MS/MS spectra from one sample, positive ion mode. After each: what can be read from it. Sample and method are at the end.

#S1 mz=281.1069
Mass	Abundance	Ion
81.0450	4	C4H5N2+
122.0714	25	C6H8N3+
123.0792	65
136.0759	9	C8H10NO+
150.0553	2
165.0773	9	C7H9N4O+
281.1071	100	precursor
Assignment: [M+H]+ of C12H16N4O2S; best candidate, uncertain: Cc1ncc(Cn2c(C)c(CCO)sc2=O)c(N)n1. Estimated probability 0.65. tR 86 s.
Chance of each structure for C12H16N4O2S [M+H]+: Cc1ncc(Cn2c(C)c(CCO)sc2=O)c(N)n1, p=65%; none of these, p=35%

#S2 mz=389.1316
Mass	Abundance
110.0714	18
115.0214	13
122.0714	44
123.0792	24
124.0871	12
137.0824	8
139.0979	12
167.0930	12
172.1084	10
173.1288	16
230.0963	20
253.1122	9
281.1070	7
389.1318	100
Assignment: By mass alone: 173.1288 C8H17N2O2+, 172.1084 C7H14N3O2+, 167.0930 C7H11N4O+, 139.0979 C6H11N4+, 137.0824 C6H9N4+, 124.0871 C6H10N3+, 122.0714 C6H8N3+, 110.0714 C5H8N3+. Possible markers: 110.0714 (histidine immonium). Tentative formulas, best first: C15H25N4O4S2+ (score 0.35, explains 100%). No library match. tR 58 s.

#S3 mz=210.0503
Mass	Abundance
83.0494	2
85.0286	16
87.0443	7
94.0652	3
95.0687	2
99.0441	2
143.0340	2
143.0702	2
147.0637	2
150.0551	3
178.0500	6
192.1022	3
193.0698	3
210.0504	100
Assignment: By mass alone: 143.0702 C7H11O3+, 143.0340 C6H7O4+, 99.0441 C5H7O2+, 87.0443 C4H7O2+, 85.0286 C4H5O2+, 83.0494 C5H7O+. No formula scored well. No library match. tR 80 s.

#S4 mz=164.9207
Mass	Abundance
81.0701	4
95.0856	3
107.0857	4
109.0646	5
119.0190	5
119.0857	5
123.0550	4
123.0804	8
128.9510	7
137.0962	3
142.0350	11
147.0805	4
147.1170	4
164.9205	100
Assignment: No formula scored well. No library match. tR 51 s.

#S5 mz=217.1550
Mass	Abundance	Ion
80.9481	17
84.0446	52	C4H6NO+
111.0442	28	C6H7O2+
116.0708	60	C5H10NO2+
118.0863	14	C5H12NO2+ loss of C5H9NO
144.0657	100	C6H10NO3+ loss of C4H11N
155.0704	39
157.0973	29	C7H13N2O2+ loss of C3H8O
158.0813	22	C7H12NO3+ loss of C3H9N
159.0655	24
173.0812	34
176.0919	54
185.0923	14
217.1579	16
Assignment: Tentative composition C10H21N2O3+. This ion alone may not settle the call. Estimated probability 0.86. tR 58 s.

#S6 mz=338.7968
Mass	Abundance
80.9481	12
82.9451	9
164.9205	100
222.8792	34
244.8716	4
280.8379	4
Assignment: Likely inorganic or metal-containing ion. Estimated probability 0.80. tR 46 s.

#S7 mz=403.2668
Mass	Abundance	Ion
84.0811	15	C5H10N+
86.0966	16	C5H12N+
129.1024	23	C6H13N2O+
130.0867	11	C6H12NO2+
143.1181	10	C7H15N2O+
144.1021	9	C7H14NO2+
156.1131	6	C7H14N3O+
161.1290	8	C7H17N2O2+
172.1081	28	C7H14N3O2+
187.1443	42	C9H19N2O2+
201.1236	6	C9H17N2O3+
215.1394	13	C10H19N2O3+
359.2407	11	C15H31N6O4+ loss of C2H4O
403.2664	100	precursor
Assignment: C17H35N6O5+; most likely C17H34N6O5 as [M+H]+. No structure assigned. Estimated probability 0.90. tR 89 s.

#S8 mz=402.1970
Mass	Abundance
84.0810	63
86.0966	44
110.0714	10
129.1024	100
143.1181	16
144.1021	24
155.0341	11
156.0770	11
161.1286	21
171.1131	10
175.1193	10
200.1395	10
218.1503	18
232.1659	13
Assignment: By mass alone: 171.1131 C8H15N2O2+, 161.1286 C7H17N2O2+, 156.0770 C6H10N3O2+, 155.0341 C7H7O4+, 144.1021 C7H14NO2+, 143.1181 C7H15N2O+, 129.1024 C6H13N2O+, 110.0714 C5H8N3+, 86.0966 C5H12N+, 84.0810 C5H10N+. Possible markers: 86.0966 (leucine or isoleucine immonium), 84.0810 (lysine or pipecolate immonium). No formula scored well. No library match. tR 55 s.

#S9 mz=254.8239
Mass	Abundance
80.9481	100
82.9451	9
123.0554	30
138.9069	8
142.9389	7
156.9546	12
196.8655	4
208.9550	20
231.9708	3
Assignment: Likely inorganic or metal-containing ion. Estimated probability 0.80. tR 47 s.

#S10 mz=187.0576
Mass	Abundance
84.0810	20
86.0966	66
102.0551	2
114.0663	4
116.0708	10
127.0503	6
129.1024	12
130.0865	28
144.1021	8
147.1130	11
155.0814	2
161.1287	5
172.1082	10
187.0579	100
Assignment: By mass alone: 127.0503 C5H7N2O2+, 114.0663 C4H8N3O+. No formula scored well. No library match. tR 55 s.

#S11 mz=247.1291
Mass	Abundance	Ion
84.0446	49	C4H6NO+
104.0530	4
116.0709	10	C5H10NO2+ (*NC(C(=O)O)C(C)C)
118.0864	100	C5H12NO2+ (*NC(C(=O)O)C(C)C)
130.0502	23	C5H8NO3+ (*C(=O)CCC(N)C(=O)O)
144.0656	5	C6H10NO3+ (*C(=O)NC(C(=O)O)C(C)C)
156.1023	8	C8H14NO2+ loss of C2H5NO3
176.0920	4
184.0971	37	C9H14NO3+ loss of CH5NO2
229.1185	7	C10H17N2O4+ loss of H2O
230.1026	28	C10H16NO5+ loss of NH3
247.1300	23	precursor
Assignment: [M+H]+ of C10H18N2O5, probably gamma-glutamylvaline, CC(C)C(NC(=O)CCC(N)C(=O)O)C(=O)O. Likely class: Carboxylic acids and derivatives. Estimated probability 0.71. tR 60 s.
Chance of each structure for C10H18N2O5 [M+H]+: gamma-glutamylvaline, CC(C)C(NC(=O)CCC(N)C(=O)O)C(=O)O, p=71%; 2-amino-5-[[(1S)-1-carboxybutyl]amino]-5-oxopentanoic acid, CCCC(NC(=O)CCC(N)C(=O)O)C(=O)O, p=8%; none of these, p=21%

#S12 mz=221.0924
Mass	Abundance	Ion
130.0653	16	C9H8N+ loss of C2H5NO3
132.0444	7	C8H6NO+ loss of C3H7NO2
157.0764	9	C10H9N2+ loss of CH2O2 + H2O
158.0602	33	C10H8NO+ loss of CH5NO2
175.0868	100	C10H11N2O+ loss of CH2O2
204.0662	4
221.0928	33	precursor
Assignment: [M+H]+ of C11H12N2O3; best candidate, uncertain: Oxindolylalanine, NC(CC1C(=O)Nc2ccccc21)C(=O)O. Likely class: Indoles and derivatives. Estimated probability 0.64. tR 91 s.
Chance of each structure for C11H12N2O3 [M+H]+: Oxindolylalanine, NC(CC1C(=O)Nc2ccccc21)C(=O)O, p=64%; O=C(O)C1CC2c3ccccc3NOC2N1, p=4%; 2-(3-amino-2-oxo-3,4-dihydro-1H-quinolin-4-yl)acetic acid, NC1C(=O)Nc2ccccc2C1CC(=O)O, p=4%; O=C(O)C1CC2(O)c3ccccc3NC2N1, p=3%; none of these, p=25%

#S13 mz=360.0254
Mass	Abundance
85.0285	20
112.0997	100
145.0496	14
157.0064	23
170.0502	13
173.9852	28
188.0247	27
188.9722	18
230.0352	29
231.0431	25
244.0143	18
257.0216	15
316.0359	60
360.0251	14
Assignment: Likely iron adduct ion: FeC11H16N2O8+. Estimated probability 0.77. tR 49 s.

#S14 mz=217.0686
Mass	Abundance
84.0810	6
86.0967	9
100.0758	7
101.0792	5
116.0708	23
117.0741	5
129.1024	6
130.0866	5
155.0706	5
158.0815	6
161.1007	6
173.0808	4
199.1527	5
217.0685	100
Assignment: No formula scored well. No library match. tR 54 s.

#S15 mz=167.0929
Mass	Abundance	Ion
81.0450	21	C4H5N2+ loss of C3H6N2O
84.9599	72
93.0701	4
102.9704	14
107.0856	4
120.9809	6
121.1014	3
122.0714	33	C6H8N3+ loss of CH3NO
125.0712	6	C6H9N2O+ loss of CH2N2
125.9864	3
139.0980	57	C6H11N4+ loss of CO
140.0817	4	C6H10N3O+ loss of HCN
143.9968	4
167.0932	100	precursor
Assignment: Tentative composition C7H11N4O+. Estimated probability 0.84. tR 50 s.

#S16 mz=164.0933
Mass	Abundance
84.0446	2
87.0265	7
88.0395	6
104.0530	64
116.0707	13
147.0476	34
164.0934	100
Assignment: By mass alone: 116.0707 C5H10NO2+, 88.0395 C3H6NO2+. No formula scored well. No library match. tR 57 s.

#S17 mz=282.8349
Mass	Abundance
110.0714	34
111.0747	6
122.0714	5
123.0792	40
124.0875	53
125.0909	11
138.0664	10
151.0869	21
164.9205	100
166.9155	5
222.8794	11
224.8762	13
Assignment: No formula scored well. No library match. tR 46 s.

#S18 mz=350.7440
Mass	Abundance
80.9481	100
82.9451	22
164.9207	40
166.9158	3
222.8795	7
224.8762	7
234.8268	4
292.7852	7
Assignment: Likely inorganic or metal-containing ion. Estimated probability 0.80. tR 44 s.

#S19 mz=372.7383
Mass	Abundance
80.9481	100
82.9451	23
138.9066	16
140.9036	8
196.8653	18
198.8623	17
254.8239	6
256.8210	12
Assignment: Likely inorganic or metal-containing ion. Estimated probability 0.80. tR 44 s.

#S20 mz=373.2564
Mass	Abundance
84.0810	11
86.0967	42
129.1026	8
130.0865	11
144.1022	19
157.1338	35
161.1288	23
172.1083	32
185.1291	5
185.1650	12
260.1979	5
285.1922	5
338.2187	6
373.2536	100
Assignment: Neutral losses: H2O + NH3 to 338.2187. Tentative formulas, best first: C16H33N6O4+ (score 0.86, explains 100%). Top candidate: [M+H]+ of C16H32N6O4. If C16H33N6O4+: main product ions: 338.2187 C16H28N5O3+, 285.1922 C13H25N4O3+, 260.1979 C12H26N3O3+, 185.1650 C10H21N2O+, 185.1291 C9H17N2O2+, 172.1083 C7H14N3O2+, 161.1288 C7H17N2O2+, 157.1338 C8H17N2O+, 144.1022 C7H14NO2+, 130.0865 C6H12NO2+, 129.1026 C6H13N2O+, 86.0967 C5H12N+, 84.0810 C5H10N+. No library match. tR 58 s.

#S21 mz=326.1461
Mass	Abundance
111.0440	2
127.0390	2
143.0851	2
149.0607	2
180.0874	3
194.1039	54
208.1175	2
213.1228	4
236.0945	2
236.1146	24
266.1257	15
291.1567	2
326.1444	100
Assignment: Neutral losses: C2H4O2 to 266.1257, C5H8O4 to 194.1039. No formula scored well. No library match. tR 60 s.

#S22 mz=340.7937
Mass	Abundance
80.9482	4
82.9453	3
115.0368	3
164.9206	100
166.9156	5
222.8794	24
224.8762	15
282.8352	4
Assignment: Likely inorganic or metal-containing ion. Estimated probability 0.80. tR 46 s.

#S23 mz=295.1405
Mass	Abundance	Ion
81.0450	3	C4H5N2+
122.0714	25	C6H8N3+
149.0824	4	C7H9N4+
151.0981	4	C7H11N4+
179.0929	2
197.1036	2
265.1300	58	C12H17N4O3+ loss of CH2O
277.1327	3
295.1407	100	precursor
Assignment: Tentative composition C13H19N4O4+. Estimated probability 0.53. tR 56 s.

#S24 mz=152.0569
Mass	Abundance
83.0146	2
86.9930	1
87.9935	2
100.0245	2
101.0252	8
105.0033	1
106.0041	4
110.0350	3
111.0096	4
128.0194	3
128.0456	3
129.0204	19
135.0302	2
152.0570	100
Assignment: Ion formula C5H6N5O+; adduct and structure open. tR 50 s.

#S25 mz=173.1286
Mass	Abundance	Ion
113.1075	6	C6H13N2+ loss of C2H4O2
114.0915	100	C6H12NO+ (*CCCCNC(C)=O)
115.0755	4
131.1180	54	C6H15N2O+ loss of C2H2O
173.1286	17	precursor
Assignment: [M+H]+ of C8H16N2O2, probably N-(4-acetamidobutyl)acetamide, CC(=O)NCCCCNC(C)=O. Likely class: Carboxylic acids and derivatives. Estimated probability 0.77. tR 59 s.
Chance of each structure for C8H16N2O2 [M+H]+: N-(4-acetamidobutyl)acetamide, CC(=O)NCCCCNC(C)=O, p=77%; none of these, p=23%

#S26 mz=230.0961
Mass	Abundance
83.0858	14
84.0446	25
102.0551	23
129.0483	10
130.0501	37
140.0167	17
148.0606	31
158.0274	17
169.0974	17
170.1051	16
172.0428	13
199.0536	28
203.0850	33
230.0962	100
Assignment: Neutral losses: HCN to 203.0850, CH5N to 199.0536. By mass alone: 169.0974 C8H13N2O2+, 102.0551 C4H8NO2+, 84.0446 C4H6NO+, 83.0858 C6H11+. Possible markers: 84.0446 (glutamate or glutamine fragment). No formula scored well. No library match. tR 84 s.

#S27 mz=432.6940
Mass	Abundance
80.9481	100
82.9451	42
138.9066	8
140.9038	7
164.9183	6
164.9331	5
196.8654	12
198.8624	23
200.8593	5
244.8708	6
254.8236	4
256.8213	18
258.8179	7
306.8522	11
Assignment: Likely inorganic or metal-containing ion. Estimated probability 0.80. tR 45 s.

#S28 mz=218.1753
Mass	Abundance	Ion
78.0553	4
84.0444	4
99.0442	19	C5H7O2+
114.0915	19	C6H12NO+
118.0864	21	C5H12NO2+
126.0551	7
131.1180	14
138.0551	4
142.1228	100	C8H16NO+ loss of C3H8O2
173.1286	24
194.9734	3
218.1753	77	precursor
Assignment: C11H24NO3+; most likely C11H23NO3 as [M+H]+. No structure assigned. Estimated probability 0.87. tR 62 s.

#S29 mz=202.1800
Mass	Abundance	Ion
84.0446	2
84.0810	2	C5H10N+
85.0650	2	C5H9O+
86.0966	2	C5H12N+
102.0915	41	C5H12NO+
111.0442	2
123.1170	2	C9H15+ loss of C2H9NO2
128.0708	12
146.1177	2
170.0814	2
184.0724	1
202.1804	100	precursor
Assignment: [M+H]+ of C11H23NO2; a weak lead is 4-Hydroxy-1-(2-hydroxyethyl)-2,2,6,6-tetramethylpiperidine, CC1(C)CC(O)CC(C)(C)N1CCO or something close to it. Estimated probability 0.54. tR 55 s.
Chance of each structure for C11H23NO2 [M+H]+: 4-Hydroxy-1-(2-hydroxyethyl)-2,2,6,6-tetramethylpiperidine, CC1(C)CC(O)CC(C)(C)N1CCO, p=27%; none of these, p=73%

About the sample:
Source: Pseudo-nitzschia cuspidata
Mass spectrometer: Q Exactive
Method: Q Exactive
Treatment: jasmonic acid
Dataset: 220420 PcuspJA EnvMetabOrbi
